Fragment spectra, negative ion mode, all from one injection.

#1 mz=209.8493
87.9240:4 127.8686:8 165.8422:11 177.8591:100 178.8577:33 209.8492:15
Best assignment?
Reads as inorganic or metal-containing ion. Confidence 0.80. It comes off at 38.4 min. CE 21.5.

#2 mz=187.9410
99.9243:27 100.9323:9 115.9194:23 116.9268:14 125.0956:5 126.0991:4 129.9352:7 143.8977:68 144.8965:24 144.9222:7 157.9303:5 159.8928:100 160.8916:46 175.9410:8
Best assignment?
Reads as inorganic or metal-containing ion. Confidence 0.80. The spectrum may be mixed. It comes off at 38.4 min. CE 21.5.

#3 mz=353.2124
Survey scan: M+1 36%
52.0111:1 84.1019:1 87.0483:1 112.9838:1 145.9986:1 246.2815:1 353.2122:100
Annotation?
Tentative composition C23H29O3-. This scan alone may not settle the call. It comes off at 38.4 min. CE 21.5.

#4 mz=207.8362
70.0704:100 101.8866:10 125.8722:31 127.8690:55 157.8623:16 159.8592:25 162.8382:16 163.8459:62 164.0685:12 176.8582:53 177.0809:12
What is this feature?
Reads as inorganic or metal-containing ion. Confidence 0.80. The spectrum may be mixed. It comes off at 38.4 min. CE 21.5.

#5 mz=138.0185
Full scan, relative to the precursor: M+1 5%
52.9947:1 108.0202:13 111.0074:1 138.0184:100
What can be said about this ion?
Reads as inorganic or metal-containing ion. This scan alone may not settle the call. Confidence 0.78. It comes off at 38.4 min. CE 21.5.

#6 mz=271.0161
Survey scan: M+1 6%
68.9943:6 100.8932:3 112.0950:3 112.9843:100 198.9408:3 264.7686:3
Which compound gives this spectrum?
Reads as inorganic or metal-containing ion. Confidence 0.65. It comes off at 38.4 min. CE 21.5.

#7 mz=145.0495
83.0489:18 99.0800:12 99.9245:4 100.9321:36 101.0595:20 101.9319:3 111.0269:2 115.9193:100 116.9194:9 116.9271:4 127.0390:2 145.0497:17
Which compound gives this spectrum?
Reads as inorganic or metal-containing ion. Confidence 0.80. The spectrum may be mixed. It comes off at 38.4 min. CE 21.5.

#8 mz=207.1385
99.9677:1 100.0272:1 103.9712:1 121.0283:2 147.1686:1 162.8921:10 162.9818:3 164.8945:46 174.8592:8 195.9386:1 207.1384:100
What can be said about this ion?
Tentative composition C13H19O2-. May be an in-source fragment. The spectrum may be mixed. It comes off at 38.4 min. CE 21.5.

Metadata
Source: Solanum lycopersicum
Instrument: Thermo Q Exactive Plus Orbitrap
Preparation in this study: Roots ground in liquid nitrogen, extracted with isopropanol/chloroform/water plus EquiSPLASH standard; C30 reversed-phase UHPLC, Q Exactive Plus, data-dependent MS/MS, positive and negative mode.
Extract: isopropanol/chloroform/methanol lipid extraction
Treatment: hypoxia (48 h waterlogging)
Strain: Moneymaker
Method: C30 reversed phase, negative mode
Material: roots
Project: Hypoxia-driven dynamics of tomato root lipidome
